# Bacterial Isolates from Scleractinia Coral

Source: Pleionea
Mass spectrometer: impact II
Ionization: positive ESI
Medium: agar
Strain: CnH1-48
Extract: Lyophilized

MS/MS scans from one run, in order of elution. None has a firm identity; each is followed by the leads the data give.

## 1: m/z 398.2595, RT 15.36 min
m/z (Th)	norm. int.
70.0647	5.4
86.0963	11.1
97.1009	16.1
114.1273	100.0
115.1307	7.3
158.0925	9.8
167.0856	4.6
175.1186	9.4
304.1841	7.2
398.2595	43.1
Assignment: Fragments with one fitting formula: 114.1273 C7H16N+, 97.1009 C7H13+, 86.0963 C5H12N+, 70.0647 C4H8N+.

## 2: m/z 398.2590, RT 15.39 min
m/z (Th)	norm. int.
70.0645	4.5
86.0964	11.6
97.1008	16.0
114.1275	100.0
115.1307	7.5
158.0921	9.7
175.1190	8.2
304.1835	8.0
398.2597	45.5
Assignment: Fragments with one fitting formula: 114.1275 C7H16N+, 97.1008 C7H13+, 86.0964 C5H12N+.

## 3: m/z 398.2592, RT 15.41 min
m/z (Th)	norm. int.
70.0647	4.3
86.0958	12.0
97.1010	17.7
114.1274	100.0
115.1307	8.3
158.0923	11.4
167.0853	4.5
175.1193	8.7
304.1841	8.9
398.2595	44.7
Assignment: Fragments with one fitting formula: 114.1274 C7H16N+, 97.1010 C7H13+, 86.0958 C5H12N+.

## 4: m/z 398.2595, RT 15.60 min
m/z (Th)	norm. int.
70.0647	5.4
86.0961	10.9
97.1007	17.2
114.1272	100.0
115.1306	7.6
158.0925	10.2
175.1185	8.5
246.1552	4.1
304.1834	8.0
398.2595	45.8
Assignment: Fragments with one fitting formula: 114.1272 C7H16N+, 97.1007 C7H13+, 86.0961 C5H12N+, 70.0647 C4H8N+.

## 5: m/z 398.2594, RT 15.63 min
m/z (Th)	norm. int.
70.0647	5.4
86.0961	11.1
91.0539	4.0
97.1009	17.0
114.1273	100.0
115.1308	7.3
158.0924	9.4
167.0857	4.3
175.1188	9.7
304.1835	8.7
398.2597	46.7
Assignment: Fragments with one fitting formula: 114.1273 C7H16N+, 97.1009 C7H13+, 86.0961 C5H12N+, 70.0647 C4H8N+.

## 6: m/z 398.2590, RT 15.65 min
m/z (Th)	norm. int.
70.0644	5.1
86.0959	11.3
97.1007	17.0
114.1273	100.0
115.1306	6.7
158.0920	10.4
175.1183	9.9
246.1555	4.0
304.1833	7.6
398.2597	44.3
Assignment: Tentative formulas, best first: C19H36N5O2S+ (88% of fragment height). Fragments with one fitting formula: 158.0920 C6H12N3O2+, 114.1273 C7H16N+, 97.1007 C7H13+, 86.0959 C5H12N+, 70.0644 C4H8N+.

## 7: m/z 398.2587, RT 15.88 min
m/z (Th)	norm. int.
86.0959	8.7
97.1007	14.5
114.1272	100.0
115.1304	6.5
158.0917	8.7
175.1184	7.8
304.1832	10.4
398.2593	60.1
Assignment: Fragments with one fitting formula: 158.0917 C6H12N3O2+, 114.1272 C7H16N+, 97.1007 C7H13+, 86.0959 C5H12N+.

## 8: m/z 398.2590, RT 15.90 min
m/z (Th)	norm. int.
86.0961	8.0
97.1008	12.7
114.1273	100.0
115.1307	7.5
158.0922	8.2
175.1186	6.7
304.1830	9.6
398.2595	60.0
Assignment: Fragments with one fitting formula: 114.1273 C7H16N+, 97.1008 C7H13+, 86.0961 C5H12N+.

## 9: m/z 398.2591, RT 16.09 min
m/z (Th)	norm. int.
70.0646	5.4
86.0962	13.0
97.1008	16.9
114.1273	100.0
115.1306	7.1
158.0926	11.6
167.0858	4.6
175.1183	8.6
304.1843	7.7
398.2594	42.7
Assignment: Fragments with one fitting formula: 114.1273 C7H16N+, 97.1008 C7H13+, 86.0962 C5H12N+, 70.0646 C4H8N+.

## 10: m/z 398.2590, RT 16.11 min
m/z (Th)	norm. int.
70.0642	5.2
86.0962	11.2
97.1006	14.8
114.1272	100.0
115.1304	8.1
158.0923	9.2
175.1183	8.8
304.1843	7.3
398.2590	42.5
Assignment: Fragments with one fitting formula: 114.1272 C7H16N+, 97.1006 C7H13+, 86.0962 C5H12N+, 70.0642 C4H8N+.

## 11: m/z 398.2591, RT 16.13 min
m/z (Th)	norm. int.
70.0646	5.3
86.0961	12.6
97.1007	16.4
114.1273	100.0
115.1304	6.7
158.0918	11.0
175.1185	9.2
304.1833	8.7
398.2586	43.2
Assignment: Fragments with one fitting formula: 158.0918 C6H12N3O2+, 114.1273 C7H16N+, 97.1007 C7H13+, 86.0961 C5H12N+, 70.0646 C4H8N+.

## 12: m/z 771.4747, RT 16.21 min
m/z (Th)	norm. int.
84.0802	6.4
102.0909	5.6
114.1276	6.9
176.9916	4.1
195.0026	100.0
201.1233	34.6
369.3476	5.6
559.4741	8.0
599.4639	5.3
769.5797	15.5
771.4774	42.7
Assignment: Fragments with one fitting formula: 114.1276 C7H16N+, 84.0802 C5H10N+.

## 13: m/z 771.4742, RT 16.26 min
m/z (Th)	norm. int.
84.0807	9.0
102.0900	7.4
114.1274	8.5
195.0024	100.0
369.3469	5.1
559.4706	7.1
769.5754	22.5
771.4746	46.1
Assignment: Fragments with one fitting formula: 114.1274 C7H16N+, 84.0807 C5H10N+.

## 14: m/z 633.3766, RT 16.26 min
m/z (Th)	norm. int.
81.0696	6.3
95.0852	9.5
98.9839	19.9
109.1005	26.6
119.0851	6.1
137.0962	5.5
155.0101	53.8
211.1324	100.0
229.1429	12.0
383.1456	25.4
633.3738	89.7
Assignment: Tentative formulas, best first: C32H58O10P+ (100% of fragment height). Fragments with one fitting formula: 119.0851 C9H11+, 109.1005 C8H13+, 95.0852 C7H11+, 81.0696 C6H9+.

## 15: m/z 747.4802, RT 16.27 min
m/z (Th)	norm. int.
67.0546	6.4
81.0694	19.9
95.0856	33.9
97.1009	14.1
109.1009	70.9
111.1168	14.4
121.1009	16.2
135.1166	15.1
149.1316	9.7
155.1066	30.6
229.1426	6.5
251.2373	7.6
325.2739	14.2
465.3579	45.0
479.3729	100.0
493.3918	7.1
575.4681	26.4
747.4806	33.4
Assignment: Tentative formulas, best first: C46H67O8+ (97% of fragment height). Fragments with one fitting formula: 135.1166 C10H15+, 121.1009 C9H13+, 111.1168 C8H15+, 109.1009 C8H13+, 97.1009 C7H13+, 95.0856 C7H11+, 81.0694 C6H9+, 67.0546 C5H7+.

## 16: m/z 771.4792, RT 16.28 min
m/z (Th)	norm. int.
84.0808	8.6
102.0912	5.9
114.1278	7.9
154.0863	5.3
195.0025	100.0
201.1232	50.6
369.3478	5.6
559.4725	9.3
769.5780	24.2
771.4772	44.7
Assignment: Fragments with one fitting formula: 114.1278 C7H16N+, 84.0808 C5H10N+.

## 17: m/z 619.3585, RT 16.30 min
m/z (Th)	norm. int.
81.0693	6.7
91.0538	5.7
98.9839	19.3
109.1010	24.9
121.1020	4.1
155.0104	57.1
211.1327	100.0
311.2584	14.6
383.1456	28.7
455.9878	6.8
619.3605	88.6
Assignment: Tentative formulas, best first: C36H52NaO7+ (94% of fragment height). Fragments with one fitting formula: 109.1010 C8H13+, 91.0538 C7H7+, 81.0693 C6H9+.

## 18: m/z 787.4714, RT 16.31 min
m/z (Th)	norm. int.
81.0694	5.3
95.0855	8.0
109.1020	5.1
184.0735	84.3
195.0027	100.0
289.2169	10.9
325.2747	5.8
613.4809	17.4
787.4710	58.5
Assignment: Fragments with one fitting formula: 109.1020 C8H13+, 95.0855 C7H11+, 81.0694 C6H9+.

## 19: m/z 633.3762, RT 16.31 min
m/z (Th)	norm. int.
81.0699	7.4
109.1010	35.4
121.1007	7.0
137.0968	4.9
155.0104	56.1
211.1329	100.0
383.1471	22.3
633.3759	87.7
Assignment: Tentative formulas, best first: C32H58O10P+ (100% of fragment height); C37H54NaO7+ (100% of fragment height). Fragments with one fitting formula: 121.1007 C9H13+, 109.1010 C8H13+, 81.0699 C6H9+.

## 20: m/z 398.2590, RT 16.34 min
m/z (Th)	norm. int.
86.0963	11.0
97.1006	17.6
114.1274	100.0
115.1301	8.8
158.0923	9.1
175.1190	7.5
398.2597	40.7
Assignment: Tentative formulas, best first: C27H32N3+ (74% of fragment height). Under C27H32N3+: assigned ions: 114.1274 C7H16N+, 97.1006 C7H13+, 86.0963 C5H12N+.

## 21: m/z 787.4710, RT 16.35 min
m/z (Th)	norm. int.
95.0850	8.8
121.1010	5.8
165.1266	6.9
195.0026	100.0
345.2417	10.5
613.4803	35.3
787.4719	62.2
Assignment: Fragments with one fitting formula: 121.1010 C9H13+, 95.0850 C7H11+.

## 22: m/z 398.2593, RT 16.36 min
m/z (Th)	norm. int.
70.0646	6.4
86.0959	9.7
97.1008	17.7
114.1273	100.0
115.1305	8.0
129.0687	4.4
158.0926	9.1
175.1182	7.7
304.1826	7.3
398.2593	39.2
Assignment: Fragments with one fitting formula: 114.1273 C7H16N+, 97.1008 C7H13+, 86.0959 C5H12N+, 70.0646 C4H8N+.

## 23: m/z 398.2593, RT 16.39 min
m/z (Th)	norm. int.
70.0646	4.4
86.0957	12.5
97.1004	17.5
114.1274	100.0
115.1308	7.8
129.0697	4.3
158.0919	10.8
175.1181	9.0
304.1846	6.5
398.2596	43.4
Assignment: Tentative formulas, best first: C19H36N5O2S+ (92% of fragment height). Fragments with one fitting formula: 158.0919 C6H12N3O2+, 114.1274 C7H16N+, 97.1004 C7H13+, 86.0957 C5H12N+.

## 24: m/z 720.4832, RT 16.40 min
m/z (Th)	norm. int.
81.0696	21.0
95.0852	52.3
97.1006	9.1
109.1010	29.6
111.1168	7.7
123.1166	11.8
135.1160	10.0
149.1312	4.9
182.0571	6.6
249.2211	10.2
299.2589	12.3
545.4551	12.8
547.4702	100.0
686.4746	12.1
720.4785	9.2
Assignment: Tentative formulas, best first: C37H71NO10P+ (96% of fragment height); C44H66NO7+ (96% of fragment height). Fragments with one fitting formula: 135.1160 C10H15+, 123.1166 C9H15+, 111.1168 C8H15+, 109.1010 C8H13+, 97.1006 C7H13+, 95.0852 C7H11+, 81.0696 C6H9+.

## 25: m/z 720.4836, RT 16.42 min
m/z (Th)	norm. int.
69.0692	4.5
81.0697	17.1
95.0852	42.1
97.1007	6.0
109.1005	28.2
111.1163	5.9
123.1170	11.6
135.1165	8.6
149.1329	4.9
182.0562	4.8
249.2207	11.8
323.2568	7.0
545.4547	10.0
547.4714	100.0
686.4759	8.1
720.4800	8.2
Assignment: Tentative formulas, best first: C37H71NO10P+ (100% of fragment height); C44H66NO7+ (100% of fragment height). Fragments with one fitting formula: 135.1165 C10H15+, 123.1170 C9H15+, 111.1163 C8H15+, 109.1005 C8H13+, 97.1007 C7H13+, 95.0852 C7H11+, 81.0697 C6H9+.
